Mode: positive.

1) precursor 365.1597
strong (>30%): 365.1572 [precursor] 347.1493 [C19H23O6+] 301.1438 [C18H21O4+] 347.1856 329.1389 [C19H21O5+]
medium (5-30%): 319.1542 [C18H23O5+] 283.1331 [C18H19O3+] 307.1516 273.1489 [C17H21O3+] 255.1382 [C17H19O2+] 287.1282 [C17H19O4+] 241.1230 [C16H17O2+] 329.1758 213.1273 [C15H17O+] 259.1339 [C16H19O3+] 305.1394 [C17H21O5+] 227.1430 [C16H19O+] 189.0914 [C12H13O2+] 215.1075 [C14H15O2+] 171.1167 [C13H15+] 173.0969 [C12H13O+] 157.1011 [C12H13+]
Annotation: Ion C19H25O7+, likely [M+H]+ of C19H24O7; structure open. It comes off at 332 s.

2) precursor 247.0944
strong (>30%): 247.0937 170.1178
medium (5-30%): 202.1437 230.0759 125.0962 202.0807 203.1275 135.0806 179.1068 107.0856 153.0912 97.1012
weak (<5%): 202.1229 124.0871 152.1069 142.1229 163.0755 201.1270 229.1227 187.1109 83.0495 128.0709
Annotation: Ion formula probably C12H16NaO4+. Some main peaks are unassigned, so the spectrum may be mixed. It comes off at 334 s.

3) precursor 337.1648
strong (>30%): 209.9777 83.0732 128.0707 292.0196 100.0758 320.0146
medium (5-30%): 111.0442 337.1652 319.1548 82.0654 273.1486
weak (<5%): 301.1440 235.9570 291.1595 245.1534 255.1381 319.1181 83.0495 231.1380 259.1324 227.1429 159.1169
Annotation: Ion C18H25O6+, likely [M+H]+ of C18H24O6; structure open. Some main peaks are unassigned, so the spectrum may be mixed. It comes off at 338 s.

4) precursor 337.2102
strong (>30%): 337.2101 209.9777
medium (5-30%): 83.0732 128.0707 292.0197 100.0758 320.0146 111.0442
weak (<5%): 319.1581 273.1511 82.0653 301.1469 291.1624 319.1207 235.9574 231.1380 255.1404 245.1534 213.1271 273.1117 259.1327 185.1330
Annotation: The ion is C16H30N2NaO4+. This ion alone may not settle the call. It comes off at 339 s.

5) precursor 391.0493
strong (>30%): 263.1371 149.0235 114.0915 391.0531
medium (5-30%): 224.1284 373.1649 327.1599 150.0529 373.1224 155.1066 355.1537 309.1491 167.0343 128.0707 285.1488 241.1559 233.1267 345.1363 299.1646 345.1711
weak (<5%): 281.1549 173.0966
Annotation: Low-mass fragments fit 155.1066 C9H15O2+, 128.0707 C6H10NO2+, 114.0915 C6H12NO+. No confident formula. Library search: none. It comes off at 340 s.

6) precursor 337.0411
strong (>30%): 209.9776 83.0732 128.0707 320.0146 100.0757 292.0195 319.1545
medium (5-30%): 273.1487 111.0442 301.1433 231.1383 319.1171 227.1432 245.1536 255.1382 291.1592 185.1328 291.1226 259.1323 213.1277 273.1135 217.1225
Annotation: Losses from the precursor: NH3 to 320.0146, CH3NO to 292.0195. Tentative formulas, best first: C15H14ClN2O3S+, score 0.54; C8H15N2NaO9P+, score 0.29. The first would be C15H13ClN2O3S as [M+H]+. If C15H14ClN2O3S+: assigned ions: 320.0146 C15H11ClNO3S+, 292.0195 C14H11ClNO2S+, 209.9776 C9H5ClNOS+, 128.0707 C6H10NO2+, 111.0442 C6H7O2+, 100.0757 C5H10NO+. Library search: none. It comes off at 340 s.

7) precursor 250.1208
strong (>30%): 204.1159 [C10H19ClNO+] 232.1117
medium (5-30%): 218.1176 114.0916 [C6H12NO+] 141.1149 218.0829 122.0735 [C5H13ClN+] 232.1339 233.0807 85.0651 [C5H9O+] 190.0862 111.0442 [C6H7O2+] 182.1540 [C11H20NO+] 105.0465 [C5H10Cl+] 190.1222 215.0706
weak (<5%): 107.0858 [C8H11+] 169.1097 155.1125 186.1042 [C10H17ClN+] 83.0496 [C5H7O+] 127.0752 [C7H11O2+]
Annotation: Ion C11H21ClNO3+, likely [M+H]+ of C11H20ClNO3; structure open. Likely class: Fatty Acyls. It comes off at 342 s.
Chance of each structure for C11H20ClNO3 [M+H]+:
- O=C(O)CCCCC(=O)NCCCCCCl (in silico) 21%
- other 79%

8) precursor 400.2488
strong (>30%): 400.2487 [precursor] 215.1672 [C15H21N+•]
medium (5-30%): 200.1434 [C14H18N+] 214.1592 [C15H20N+]
weak (<5%): 270.2218 [C19H28N+] 187.1357 212.1436 [C15H18N+] 144.0809 [C10H10N+] 365.1595 186.1276 319.1543 146.0965 347.1492
Annotation: Ion formula probably C24H34NO4+. It comes off at 343 s.

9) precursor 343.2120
strong (>30%): 205.1226 251.1277 233.1174 203.1436 267.1598 [C15H23O4+] 249.1491 [C15H21O3+] 165.0909 [C10H13O2+] 187.1118 [C13H15O+]
medium (5-30%): 307.1907 [C18H27O4+] 99.0803 [C6H11O+] 325.2035 107.0856 [C8H11+] 83.0859 [C6H11+] 221.1538 [C14H21O2+] 147.0804 [C10H11O+] 163.1116 [C11H15O+] 121.1013 [C9H13+] 135.0801 [C9H11O+] 119.0856 [C9H11+] 145.1011 [C11H13+] 308.1573 133.1013 [C10H13+]
Annotation: Ion formula probably C18H31O6+. It comes off at 344 s.

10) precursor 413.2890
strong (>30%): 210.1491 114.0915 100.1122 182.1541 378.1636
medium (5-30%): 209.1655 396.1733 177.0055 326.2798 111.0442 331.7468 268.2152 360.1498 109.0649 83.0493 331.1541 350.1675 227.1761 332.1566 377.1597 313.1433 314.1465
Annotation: Low-mass fragments fit 114.0915 C6H12NO+, 111.0442 C6H7O2+, 109.0649 C7H9O+, 100.1122 C6H14N+, 83.0493 C5H7O+. No confident formula. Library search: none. It comes off at 347 s.

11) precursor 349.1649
strong (>30%): 349.1649 [precursor] 331.1543 [C19H23O5+] 285.1487 [C18H21O3+] 313.0812
medium (5-30%): 303.1592 [C18H23O4+] 313.1435 [C19H21O4+] 257.1537 [C17H21O2+] 243.1383 [C16H19O2+] 285.1851 267.1736 313.1801 267.1409 271.1331 [C17H19O3+] 225.1275 [C16H17O+] 197.1329 [C15H17+] 289.1439 [C17H21O4+] 171.1166 [C13H15+] 173.0966 [C12H13O+] 133.1011 [C10H13+] 159.1170 [C12H15+] 331.1177 107.0855 [C8H11+]
Annotation: Ion C19H25O6+, likely [M+H]+ of C19H24O6; structure open. It comes off at 347 s.

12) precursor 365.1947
strong (>30%): 365.1943 [precursor]
medium (5-30%): 238.1315 347.1487 347.1851 [C20H27O5+] 301.1434 [C18H21O4+] 319.1541 [C18H23O5+] 255.1383 [C17H19O2+] 191.0825 329.1383 307.1521 283.1328 [C18H19O3+] 273.1491 [C17H21O3+] 206.1047 329.1753 [C20H25O4+] 241.1222 287.1280 [C17H19O4+] 213.1273 [C15H17O+] 259.1329 [C16H19O3+]
weak (<5%): 273.1135 173.0959 [C12H13O+] 301.1798 [C19H25O3+] 231.1382 [C15H19O2+]
Annotation: Ion C20H29O6+, likely [M+H]+ of C20H28O6; structure open. It comes off at 349 s.

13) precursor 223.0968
strong (>30%): 205.1224 223.0961 [precursor] 111.0442 [C6H7O2+] 163.1120 177.0912 [C11H13O2+] 135.0806 [C9H11O+] 177.1273 107.0857 [C8H11+] 205.0864 [C12H13O3+] 187.1116 149.0963 [C10H13O+] 159.1171 135.1170 [C10H15+] 163.0755 [C10H11O2+] 161.0962 [C11H13O+] 145.1013 [C11H13+]
medium (5-30%): 119.0856 [C9H11+] 121.1013 [C9H13+] 105.0699 [C8H9+] 93.0701 [C7H9+] 133.1014 [C10H13+] 123.0802
Annotation: Ion C12H15O4+, likely [M+H]+ of C12H14O4; structure open. It comes off at 349 s.

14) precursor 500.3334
strong (>30%): 462.3146 210.1489 [C12H20NO2+] 97.0650 [C6H9O+] 465.1677
medium (5-30%): 482.3216 [C25H44N3O6+] 99.0440 [C5H7O2+] 447.1565 256.1545 [C13H22NO4+] 123.0802 109.0649 [C7H9O+] 101.0598 [C5H9O2+] 419.1694 95.0495 [C6H7O+] 224.1286 [C12H18NO3+] 113.0597 [C6H9O2+] 107.0857 [C8H11+] 383.1841 114.0916 [C6H12NO+] 129.0911 [C7H13O2+] 373.1650 337.2133 [C18H29N2O4+] 429.1482
Annotation: Ion C25H46N3O7+, likely [M+H]+ of C25H45N3O7; structure open. Likely class: Fatty Acyls. This scan alone may not settle the call. It comes off at 351 s.

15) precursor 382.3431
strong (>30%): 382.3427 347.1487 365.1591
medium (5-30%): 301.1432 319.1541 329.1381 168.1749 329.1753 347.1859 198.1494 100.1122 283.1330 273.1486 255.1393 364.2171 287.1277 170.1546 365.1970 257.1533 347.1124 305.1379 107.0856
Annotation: Low-mass fragments fit 170.1546 C10H20NO+, 168.1749 C11H22N+, 107.0856 C8H11+, 100.1122 C6H14N+. No confident formula. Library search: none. It comes off at 351 s.

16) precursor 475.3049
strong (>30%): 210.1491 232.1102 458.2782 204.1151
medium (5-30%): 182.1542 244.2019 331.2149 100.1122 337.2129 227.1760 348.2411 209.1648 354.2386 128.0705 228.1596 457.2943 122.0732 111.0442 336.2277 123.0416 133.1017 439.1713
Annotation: Losses from the precursor: NH3 to 458.2782, H2O to 457.2943. Low-mass fragments fit 133.1017 C10H13+, 128.0705 C6H10NO2+, 111.0442 C6H7O2+, 100.1122 C6H14N+. Tentative formulas, best first: C27H40N4NaO2+, score 0.38. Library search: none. It comes off at 352 s.

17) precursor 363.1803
strong (>30%): 363.1797 [precursor]
medium (5-30%): 345.1700 [C20H25O5+] 299.1645 [C19H23O3+] 345.1324 327.1593 [C20H23O4+] 299.1284 [C18H19O4+] 257.1534 [C17H21O2+] 317.1378 [C18H21O5+] 317.1749 [C19H25O4+] 271.1676 271.1336 [C17H19O3+] 225.1273 [C16H17O+] 243.1378 [C16H19O2+] 281.1537 [C19H21O2+] 255.1385 [C17H19O2+] 253.1595 [C18H21O+] 107.0855 [C8H11+] 183.1170 [C14H15+] 145.1015 [C11H13+] 173.0959 [C12H13O+] 171.1166 [C13H15+] 119.0854 [C9H11+]
Annotation: Ion C20H27O6+, likely [M+H]+ of C20H26O6; structure open. It comes off at 356 s.

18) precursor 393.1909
strong (>30%): 393.1909 [precursor] 375.1427 375.1820 357.1709 [C21H25O5+]
medium (5-30%): 329.1753 [C20H25O4+] 311.1644 [C20H23O3+] 329.1383 [C19H21O5+] 109.0650 [C7H9O+] 347.1487 [C19H23O6+] 283.1360 301.1434 [C18H21O4+] 283.1640 357.1327 255.1371 213.1269 [C15H17O+] 311.1277 [C19H19O4+] 315.1607 119.0857 [C9H11+] 315.1225 [C18H19O5+] 347.1868 229.1221 [C15H17O2+] 131.0854 [C10H11+]
Annotation: Ion C21H29O7+, likely [M+H]+ of C21H28O7; structure open. Likely class: Prenol lipids. It comes off at 357 s.

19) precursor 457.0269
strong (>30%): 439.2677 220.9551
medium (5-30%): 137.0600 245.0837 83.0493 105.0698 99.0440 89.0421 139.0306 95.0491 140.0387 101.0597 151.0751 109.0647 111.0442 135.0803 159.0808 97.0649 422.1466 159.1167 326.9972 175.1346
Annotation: Low-mass fragments fit 159.1167 C12H15+, 137.0600 C8H9O2+, 135.0803 C9H11O+, 111.0442 C6H7O2+, 109.0647 C7H9O+, 105.0698 C8H9+, 101.0597 C5H9O2+, 99.0440 C5H7O2+, 97.0649 C6H9O+, 95.0491 C6H7O+, 83.0493 C5H7O+. No confident formula. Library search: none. It comes off at 358 s.

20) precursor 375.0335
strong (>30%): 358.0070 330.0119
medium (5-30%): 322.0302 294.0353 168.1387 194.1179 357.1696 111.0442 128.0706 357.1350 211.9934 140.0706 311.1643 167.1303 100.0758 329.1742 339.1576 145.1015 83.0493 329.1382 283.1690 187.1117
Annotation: Losses from the precursor: NH3 to 358.0070, CH3NO to 330.0119. Tentative formulas, best first: C11H12N4O9P+, score 0.53; C15H17Cl2N2O3S+, score 0.44. The first would be C11H11N4O9P as [M+H]+. If C11H12N4O9P+: main product ions: 358.0070 C11H9N3O9P+, 330.0119 C10H9N3O8P+, 140.0706 C7H10NO2+, 111.0442 C6H7O2+, 83.0493 C5H7O+. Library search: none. It comes off at 360 s.

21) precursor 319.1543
strong (>30%): 319.1535 [precursor] 192.1257 301.1437 [C18H21O4+]
medium (5-30%): 273.1488 [C17H21O3+] 175.0756 [C11H11O2+] 241.1224 [C16H17O2+] 83.0493 [C5H7O+] 213.1274 [C15H17O+] 193.0862 [C11H13O3+] 255.1382 [C17H19O2+] 283.1329 [C18H19O3+] 147.0804 [C10H11O+] 215.1068 [C14H15O2+] 259.1326 [C16H19O3+] 203.0700 [C12H11O3+] 217.0864 [C13H13O3+] 231.1382 [C15H19O2+] 221.0807 [C12H13O4+] 171.1170 [C13H15+] 217.1226 [C14H17O2+] 205.0497 [C11H9O4+] 199.1117 [C14H15O+]
Annotation: The ion is C18H23O5+. Possibly formed in the source. It comes off at 360 s.

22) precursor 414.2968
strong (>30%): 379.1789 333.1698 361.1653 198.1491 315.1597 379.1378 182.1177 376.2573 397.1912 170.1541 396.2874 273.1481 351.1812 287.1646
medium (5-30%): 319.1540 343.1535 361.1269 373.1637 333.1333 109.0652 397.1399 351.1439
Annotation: The ion is C21H40N3O5+. This scan alone may not settle the call. Some main peaks are unassigned, so the spectrum may be mixed. It comes off at 364 s.

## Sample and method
Source given for the study: environmental samples
MS platform: Q Exactive
Preparation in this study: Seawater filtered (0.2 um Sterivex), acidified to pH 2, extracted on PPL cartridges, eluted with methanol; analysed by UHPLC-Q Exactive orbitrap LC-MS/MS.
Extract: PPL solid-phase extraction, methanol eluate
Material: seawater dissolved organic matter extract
Setting: dark incubation experiment
Study: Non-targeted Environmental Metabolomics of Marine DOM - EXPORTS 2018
